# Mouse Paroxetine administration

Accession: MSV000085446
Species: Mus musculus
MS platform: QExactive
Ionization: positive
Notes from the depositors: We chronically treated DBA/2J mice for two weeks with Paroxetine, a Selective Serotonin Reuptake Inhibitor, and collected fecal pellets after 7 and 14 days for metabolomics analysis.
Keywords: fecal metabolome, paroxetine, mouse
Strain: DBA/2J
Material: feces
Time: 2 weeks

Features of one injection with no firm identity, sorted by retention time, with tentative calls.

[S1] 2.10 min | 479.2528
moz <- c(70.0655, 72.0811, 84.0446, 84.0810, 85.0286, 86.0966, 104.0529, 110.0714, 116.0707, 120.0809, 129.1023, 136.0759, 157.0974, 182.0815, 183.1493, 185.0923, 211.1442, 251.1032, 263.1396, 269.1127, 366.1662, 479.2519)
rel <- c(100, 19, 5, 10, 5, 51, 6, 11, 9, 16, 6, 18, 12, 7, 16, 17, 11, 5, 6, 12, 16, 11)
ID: Fragments with one fitting formula: 116.0707 C5H10NO2+, 86.0966 C5H12N+, 85.0286 C4H5O2+, 84.0810 C5H10N+, 84.0446 C4H6NO+, 72.0811 C4H10N+, 70.0655 C4H8N+. No confident formula. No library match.

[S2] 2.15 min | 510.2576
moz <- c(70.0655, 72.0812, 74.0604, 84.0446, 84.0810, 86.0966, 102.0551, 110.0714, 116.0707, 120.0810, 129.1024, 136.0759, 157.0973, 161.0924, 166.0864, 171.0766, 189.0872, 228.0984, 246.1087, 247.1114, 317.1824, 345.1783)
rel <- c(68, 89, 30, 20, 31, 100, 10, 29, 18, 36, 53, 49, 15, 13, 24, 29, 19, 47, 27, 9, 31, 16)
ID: Fragments with one fitting formula: 116.0707 C5H10NO2+, 102.0551 C4H8NO2+, 86.0966 C5H12N+, 84.0810 C5H10N+, 84.0446 C4H6NO+, 74.0604 C3H8NO+, 72.0812 C4H10N+, 70.0655 C4H8N+. No confident formula. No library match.

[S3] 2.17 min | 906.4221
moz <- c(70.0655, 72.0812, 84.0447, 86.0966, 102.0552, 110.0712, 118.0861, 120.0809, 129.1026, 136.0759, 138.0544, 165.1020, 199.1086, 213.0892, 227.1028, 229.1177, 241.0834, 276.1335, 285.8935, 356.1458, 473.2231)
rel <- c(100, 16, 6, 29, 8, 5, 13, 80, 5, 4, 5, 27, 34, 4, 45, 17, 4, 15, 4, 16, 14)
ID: Fragments with one fitting formula: 118.0861 C5H12NO2+, 102.0552 C4H8NO2+, 86.0966 C5H12N+, 84.0447 C4H6NO+, 72.0812 C4H10N+, 70.0655 C4H8N+. No confident formula. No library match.

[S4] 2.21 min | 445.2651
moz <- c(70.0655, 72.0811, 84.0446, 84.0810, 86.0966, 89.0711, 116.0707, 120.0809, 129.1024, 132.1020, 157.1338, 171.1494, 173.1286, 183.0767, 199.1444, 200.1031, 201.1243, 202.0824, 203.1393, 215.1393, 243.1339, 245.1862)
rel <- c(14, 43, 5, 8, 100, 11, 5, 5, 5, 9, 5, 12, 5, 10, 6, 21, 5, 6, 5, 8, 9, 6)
annotation <- c("C4H8N+", "C4H10N+", "C4H6NO+", "C5H10N+", "C5H12N+", "C3H9N2O+", "C5H10NO2+", NA, NA, "C6H14NO2+", "C8H17N2O+", "C9H19N2O+", "C8H17N2O2+", "C8H11N2O3+", "C10H19N2O2+", "C8H14N3O3+", "C9H17N2O3+", "C7H12N3O4+", "C9H19N2O3+", "C10H19N2O3+", "C11H19N2O4+", "C12H25N2O3+")
ID: Likely formula C20H36N4O7 ([M+H]+, ion C20H37N4O7+). Estimated probability 0.90.
Chance of each structure for C20H36N4O7 [M+H]+: CCC(C)C(NC(=O)C(C)NC(=O)C(CCC(=O)O)NC(=O)C(N)CC(C)C)C(=O)O (in silico) 10%; something else 90%

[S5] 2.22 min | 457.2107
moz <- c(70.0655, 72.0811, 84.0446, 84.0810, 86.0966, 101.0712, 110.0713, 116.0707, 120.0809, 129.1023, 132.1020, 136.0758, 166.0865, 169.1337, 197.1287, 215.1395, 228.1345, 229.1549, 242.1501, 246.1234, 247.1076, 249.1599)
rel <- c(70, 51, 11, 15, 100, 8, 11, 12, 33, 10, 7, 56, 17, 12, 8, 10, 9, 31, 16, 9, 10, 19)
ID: Fragments with one fitting formula: 116.0707 C5H10NO2+, 101.0712 C4H9N2O+, 86.0966 C5H12N+, 84.0810 C5H10N+, 84.0446 C4H6NO+, 72.0811 C4H10N+, 70.0655 C4H8N+. No confident formula. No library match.

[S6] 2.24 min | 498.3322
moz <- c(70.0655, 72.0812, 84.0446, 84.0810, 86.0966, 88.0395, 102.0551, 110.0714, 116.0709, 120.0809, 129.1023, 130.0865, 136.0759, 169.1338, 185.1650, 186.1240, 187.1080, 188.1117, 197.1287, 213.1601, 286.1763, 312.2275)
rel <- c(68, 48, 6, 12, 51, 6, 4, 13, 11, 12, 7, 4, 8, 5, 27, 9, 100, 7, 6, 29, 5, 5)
annotation <- c("C4H8N+", "C4H10N+", "C4H6NO+", "C5H10N+", "C5H12N+", "C3H6NO2+", "C4H8NO2+", "C5H8N3+", "C5H10NO2+", NA, NA, "C6H12NO2+", "C8H10NO+", "C9H17N2O+", "C10H21N2O+", "C8H16N3O2+", "C8H15N2O3+", NA, "C10H17N2O2+", "C11H21N2O2+", "C13H24N3O4+", "C16H30N3O3+")
ID: Likely formula C24H43N5O6 ([M+H]+, ion C24H44N5O6+). This scan alone may not settle the call. Estimated probability 0.77.

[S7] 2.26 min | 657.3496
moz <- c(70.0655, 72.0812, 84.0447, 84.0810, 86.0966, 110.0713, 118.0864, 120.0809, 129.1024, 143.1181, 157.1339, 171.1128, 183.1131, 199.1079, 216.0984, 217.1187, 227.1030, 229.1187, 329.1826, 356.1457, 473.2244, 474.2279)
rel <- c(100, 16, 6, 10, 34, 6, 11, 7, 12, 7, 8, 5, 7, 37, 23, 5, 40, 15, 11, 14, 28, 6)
annotation <- c("C4H8N+", "C4H10N+", "C4H6NO+", "C5H10N+", "C5H12N+", "C5H8N3+", "C5H12NO2+", NA, NA, "C7H15N2O+", "C8H17N2O+", "C8H15N2O2+", "C9H15N2O2+", "C9H15N2O3+", "C8H14N3O4+", NA, NA, NA, NA, NA, "C20H33N4O9+", NA)
ID: Tentative composition C29H49N6O11+. Estimated probability 0.62.

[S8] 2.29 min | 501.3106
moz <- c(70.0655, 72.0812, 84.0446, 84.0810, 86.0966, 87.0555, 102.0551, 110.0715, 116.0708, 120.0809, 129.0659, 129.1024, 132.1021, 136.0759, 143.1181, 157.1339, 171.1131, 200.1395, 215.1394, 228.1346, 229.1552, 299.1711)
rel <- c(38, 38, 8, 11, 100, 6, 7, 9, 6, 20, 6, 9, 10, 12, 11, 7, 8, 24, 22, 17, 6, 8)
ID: Fragments with one fitting formula: 129.0659 C5H9N2O2+, 116.0708 C5H10NO2+, 102.0551 C4H8NO2+, 87.0555 C3H7N2O+, 86.0966 C5H12N+, 84.0810 C5H10N+, 84.0446 C4H6NO+, 72.0812 C4H10N+, 70.0655 C4H8N+. No confident formula. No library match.

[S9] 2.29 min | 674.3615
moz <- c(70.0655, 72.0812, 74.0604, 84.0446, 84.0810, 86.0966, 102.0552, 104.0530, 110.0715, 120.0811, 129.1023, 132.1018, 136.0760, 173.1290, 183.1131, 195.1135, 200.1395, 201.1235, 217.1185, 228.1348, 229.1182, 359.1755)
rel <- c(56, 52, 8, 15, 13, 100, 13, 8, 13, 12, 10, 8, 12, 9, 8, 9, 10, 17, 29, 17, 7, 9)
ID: Fragments with one fitting formula: 102.0552 C4H8NO2+, 86.0966 C5H12N+, 84.0810 C5H10N+, 84.0446 C4H6NO+, 74.0604 C3H8NO+, 72.0812 C4H10N+, 70.0655 C4H8N+. No confident formula. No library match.

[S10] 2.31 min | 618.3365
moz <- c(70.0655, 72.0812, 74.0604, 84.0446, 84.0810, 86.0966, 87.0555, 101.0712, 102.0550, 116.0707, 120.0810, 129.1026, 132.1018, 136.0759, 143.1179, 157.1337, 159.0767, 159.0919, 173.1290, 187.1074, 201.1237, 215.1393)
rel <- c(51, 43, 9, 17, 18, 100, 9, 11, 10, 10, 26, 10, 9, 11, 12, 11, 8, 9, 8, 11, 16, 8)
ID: Fragments with one fitting formula: 159.0919 C10H11N2+, 116.0707 C5H10NO2+, 102.0550 C4H8NO2+, 101.0712 C4H9N2O+, 87.0555 C3H7N2O+, 86.0966 C5H12N+, 84.0810 C5H10N+, 84.0446 C4H6NO+, 74.0604 C3H8NO+, 72.0812 C4H10N+, 70.0655 C4H8N+. No confident formula. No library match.

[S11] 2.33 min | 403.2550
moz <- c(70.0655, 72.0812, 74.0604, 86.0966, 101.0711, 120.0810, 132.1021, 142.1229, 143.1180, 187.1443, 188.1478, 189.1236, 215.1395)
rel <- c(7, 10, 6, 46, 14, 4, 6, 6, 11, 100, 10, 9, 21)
annotation <- c("C4H8N+", "C4H10N+", "C3H8NO+", "C5H12N+", "C4H9N2O+", NA, "C6H14NO2+", "C8H16NO+", "C7H15N2O+", "C9H19N2O2+", NA, "C8H17N2O3+", "C10H19N2O3+")
ID: Tentative composition C18H35N4O6+. Estimated probability 0.59.

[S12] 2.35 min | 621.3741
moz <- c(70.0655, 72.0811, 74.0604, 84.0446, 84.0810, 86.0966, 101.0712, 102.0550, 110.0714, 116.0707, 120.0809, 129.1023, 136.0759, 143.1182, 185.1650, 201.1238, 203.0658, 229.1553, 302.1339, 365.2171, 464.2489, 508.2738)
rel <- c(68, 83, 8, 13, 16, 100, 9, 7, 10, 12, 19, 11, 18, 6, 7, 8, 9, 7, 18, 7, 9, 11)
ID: Fragments with one fitting formula: 116.0707 C5H10NO2+, 102.0550 C4H8NO2+, 101.0712 C4H9N2O+, 86.0966 C5H12N+, 84.0810 C5H10N+, 84.0446 C4H6NO+, 74.0604 C3H8NO+, 72.0811 C4H10N+, 70.0655 C4H8N+. No confident formula. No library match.

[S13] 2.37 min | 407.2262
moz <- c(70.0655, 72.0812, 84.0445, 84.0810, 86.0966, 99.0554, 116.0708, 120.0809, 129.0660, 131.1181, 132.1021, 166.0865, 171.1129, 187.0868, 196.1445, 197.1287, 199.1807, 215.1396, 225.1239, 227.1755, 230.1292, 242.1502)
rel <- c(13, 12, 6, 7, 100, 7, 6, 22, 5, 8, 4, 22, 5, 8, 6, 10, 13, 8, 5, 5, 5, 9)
annotation <- c("C4H8N+", "C4H10N+", "C4H6NO+", "C5H10N+", "C5H12N+", "C4H7N2O+", "C5H10NO2+", NA, "C5H9N2O2+", "C6H15N2O+", "C6H14NO2+", "C9H12NO2+", "C8H15N2O2+", "C11H11N2O+", "C10H18N3O+", "C10H17N2O2+", "C11H23N2O+", "C10H19N2O3+", "C11H17N2O3+", "C12H23N2O2+", "C13H16N3O+", "C11H20N3O3+")
ID: Tentatively Leu-Gln-Phe, CC(C)CC(N)C(=O)NC(CCC(N)=O)C(=O)NC(Cc1ccccc1)C(=O)O or a related isomer (C20H30N4O5, [M+H]+). Likely class: Polypeptides. Estimated probability 0.52.
Chance of each structure for C20H30N4O5 [M+H]+: Ile-Gln-Phe, CCC(C)C(N)C(=O)NC(CCC(N)=O)C(=O)NC(Cc1ccccc1)C(=O)O 30%; Leu-Gln-Phe, CC(C)CC(N)C(=O)NC(CCC(N)=O)C(=O)NC(Cc1ccccc1)C(=O)O 11%; something else 59%

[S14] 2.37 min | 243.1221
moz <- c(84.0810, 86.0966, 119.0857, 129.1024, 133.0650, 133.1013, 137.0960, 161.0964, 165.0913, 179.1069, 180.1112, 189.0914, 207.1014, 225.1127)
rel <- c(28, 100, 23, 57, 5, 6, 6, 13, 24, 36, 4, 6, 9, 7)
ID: Neutral losses: CH2O2 + H2O to 179.1069. Fragments with one fitting formula: 133.1013 C10H13+, 119.0857 C9H11+, 86.0966 C5H12N+, 84.0810 C5H10N+. No confident formula. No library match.

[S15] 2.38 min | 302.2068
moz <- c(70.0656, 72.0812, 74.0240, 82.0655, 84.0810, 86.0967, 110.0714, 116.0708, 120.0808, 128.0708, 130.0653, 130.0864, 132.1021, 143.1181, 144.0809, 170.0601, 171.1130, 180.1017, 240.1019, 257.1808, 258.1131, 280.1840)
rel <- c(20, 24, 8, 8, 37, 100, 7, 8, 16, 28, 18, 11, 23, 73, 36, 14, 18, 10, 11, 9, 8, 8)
annotation <- c("C4H8N+", "C4H10N+", "C2H4NO2+", "C5H8N+", "C5H10N+", "C5H12N+", "C5H8N3+", "C5H10NO2+", NA, "C6H10NO2+", "C9H8N+", "C6H12NO2+", "C6H14NO2+", "C7H15N2O+", "C10H10N+", NA, "C8H15N2O2+", NA, NA, NA, NA, NA)
ID: Tentative composition C14H28N3O4+. Estimated probability 0.55.
Chance of each structure for C14H27N3O4 [M+H]+: Gly-Ile-Ile, CCC(C)C(NC(=O)C(NC(=O)CN)C(C)CC)C(=O)O 10%; Gly-Ile-Leu, CCC(C)C(NC(=O)CN)C(=O)NC(CC(C)C)C(=O)O 6%; Ile-Gly-Ile, CCC(C)C(N)C(=O)NCC(=O)NC(C(=O)O)C(C)CC 5%; Gly-Leu-Ile, CCC(C)C(NC(=O)C(CC(C)C)NC(=O)CN)C(=O)O 4%; Ala-Val-Ile, CCC(C)C(NC(=O)C(NC(=O)C(C)N)C(C)C)C(=O)O 4%; something else 71%

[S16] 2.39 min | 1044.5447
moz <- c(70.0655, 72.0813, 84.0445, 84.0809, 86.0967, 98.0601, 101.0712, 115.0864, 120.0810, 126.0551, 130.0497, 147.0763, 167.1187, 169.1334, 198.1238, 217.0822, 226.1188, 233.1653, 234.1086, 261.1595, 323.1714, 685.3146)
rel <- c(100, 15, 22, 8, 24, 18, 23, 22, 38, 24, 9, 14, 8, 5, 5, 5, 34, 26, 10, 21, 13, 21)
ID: Fragments with one fitting formula: 167.1187 C9H15N2O+, 147.0763 C5H11N2O3+, 130.0497 C5H8NO3+, 115.0864 C5H11N2O+, 101.0712 C4H9N2O+, 86.0967 C5H12N+, 84.0809 C5H10N+, 84.0445 C4H6NO+, 72.0813 C4H10N+, 70.0655 C4H8N+. No confident formula. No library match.

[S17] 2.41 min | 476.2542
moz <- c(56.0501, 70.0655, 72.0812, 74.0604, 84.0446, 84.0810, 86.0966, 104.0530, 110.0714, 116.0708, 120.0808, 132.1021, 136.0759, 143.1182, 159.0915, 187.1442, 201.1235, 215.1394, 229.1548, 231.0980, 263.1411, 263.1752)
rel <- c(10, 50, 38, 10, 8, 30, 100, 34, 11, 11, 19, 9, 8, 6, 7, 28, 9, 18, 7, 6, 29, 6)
annotation <- c("C3H6N+", "C4H8N+", "C4H10N+", "C3H8NO+", "C4H6NO+", "C5H10N+", "C5H12N+", "C4H10NS+", "C5H8N3+", "C5H10NO2+", NA, "C6H14NO2+", "C8H10NO+", "C7H15N2O+", "C10H11N2+", "C9H19N2O2+", "C9H17N2O3+", "C10H19N2O3+", "C11H21N2O3+", "C9H15N2O5+", NA, "C15H23N2O2+")
ID: Tentative composition C20H38N5O6S+. Estimated probability 0.55.

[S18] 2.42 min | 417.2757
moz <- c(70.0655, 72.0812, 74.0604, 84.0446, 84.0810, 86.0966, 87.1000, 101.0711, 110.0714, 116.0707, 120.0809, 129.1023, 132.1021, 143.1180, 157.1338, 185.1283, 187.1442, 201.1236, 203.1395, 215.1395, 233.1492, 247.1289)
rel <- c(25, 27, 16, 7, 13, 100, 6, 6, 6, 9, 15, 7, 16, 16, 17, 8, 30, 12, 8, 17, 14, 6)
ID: Fragments with one fitting formula: 116.0707 C5H10NO2+, 101.0711 C4H9N2O+, 86.0966 C5H12N+, 84.0810 C5H10N+, 84.0446 C4H6NO+, 74.0604 C3H8NO+, 72.0812 C4H10N+, 70.0655 C4H8N+. Tentative formulas, best first: C24H37N2O4+ 0.27. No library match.

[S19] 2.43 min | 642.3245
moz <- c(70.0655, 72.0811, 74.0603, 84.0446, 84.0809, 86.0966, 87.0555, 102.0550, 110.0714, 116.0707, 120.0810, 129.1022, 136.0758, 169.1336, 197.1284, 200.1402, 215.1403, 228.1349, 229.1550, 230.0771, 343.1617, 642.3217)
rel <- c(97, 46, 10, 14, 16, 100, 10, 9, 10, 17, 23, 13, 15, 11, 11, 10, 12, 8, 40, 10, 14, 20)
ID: Fragments with one fitting formula: 116.0707 C5H10NO2+, 102.0550 C4H8NO2+, 87.0555 C3H7N2O+, 86.0966 C5H12N+, 84.0809 C5H10N+, 84.0446 C4H6NO+, 74.0603 C3H8NO+, 72.0811 C4H10N+, 70.0655 C4H8N+. No confident formula. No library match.

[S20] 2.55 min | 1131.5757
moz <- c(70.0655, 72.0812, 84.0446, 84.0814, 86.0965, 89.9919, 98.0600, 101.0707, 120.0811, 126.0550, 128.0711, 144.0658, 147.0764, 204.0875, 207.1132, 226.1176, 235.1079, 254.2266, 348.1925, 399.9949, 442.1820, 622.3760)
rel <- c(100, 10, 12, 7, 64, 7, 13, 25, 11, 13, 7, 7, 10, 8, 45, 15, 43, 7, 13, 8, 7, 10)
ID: Fragments with one fitting formula: 147.0764 C5H11N2O3+, 144.0658 C6H10NO3+, 128.0711 C6H10NO2+, 101.0707 C4H9N2O+, 86.0965 C5H12N+, 84.0814 C5H10N+, 84.0446 C4H6NO+, 72.0812 C4H10N+, 70.0655 C4H8N+. No confident formula. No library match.

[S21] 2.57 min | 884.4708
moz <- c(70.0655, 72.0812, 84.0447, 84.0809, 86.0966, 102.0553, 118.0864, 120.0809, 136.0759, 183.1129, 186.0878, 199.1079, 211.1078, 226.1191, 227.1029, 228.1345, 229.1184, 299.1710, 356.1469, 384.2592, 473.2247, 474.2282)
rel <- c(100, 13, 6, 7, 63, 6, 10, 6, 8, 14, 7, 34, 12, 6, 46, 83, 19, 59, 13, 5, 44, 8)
annotation <- c("C4H8N+", "C4H10N+", "C4H6NO+", "C5H10N+", "C5H12N+", "C4H8NO2+", "C5H12NO2+", NA, "C8H10NO+", "C9H15N2O2+", "C7H12N3O3+", "C9H15N2O3+", "C10H15N2O3+", "C10H16N3O3+", NA, "C10H18N3O3+", NA, NA, NA, NA, NA, NA)
ID: Likely formula C39H65N9O14 ([M+H]+, ion C39H66N9O14+). Estimated probability 0.74.

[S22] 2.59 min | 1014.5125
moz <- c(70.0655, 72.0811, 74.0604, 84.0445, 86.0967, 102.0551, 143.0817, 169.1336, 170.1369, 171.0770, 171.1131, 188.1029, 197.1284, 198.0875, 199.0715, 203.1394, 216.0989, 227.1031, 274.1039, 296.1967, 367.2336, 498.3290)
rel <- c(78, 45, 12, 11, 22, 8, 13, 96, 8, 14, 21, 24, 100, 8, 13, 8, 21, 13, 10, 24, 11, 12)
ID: Fragments with one fitting formula: 102.0551 C4H8NO2+, 86.0967 C5H12N+, 84.0445 C4H6NO+, 74.0604 C3H8NO+, 72.0811 C4H10N+, 70.0655 C4H8N+. No confident formula. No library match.
